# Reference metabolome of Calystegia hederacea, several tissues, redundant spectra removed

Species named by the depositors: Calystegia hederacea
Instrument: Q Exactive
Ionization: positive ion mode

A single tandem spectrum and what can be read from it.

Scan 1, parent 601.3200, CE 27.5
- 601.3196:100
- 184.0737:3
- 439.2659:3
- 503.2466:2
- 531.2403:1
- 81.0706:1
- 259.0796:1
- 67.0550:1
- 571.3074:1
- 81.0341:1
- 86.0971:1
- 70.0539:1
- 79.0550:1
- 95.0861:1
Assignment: By mass alone: 95.0861 C7H11+, 86.0971 C5H12N+, 81.0706 C6H9+, 81.0341 C5H5O+, 79.0550 C6H7+.
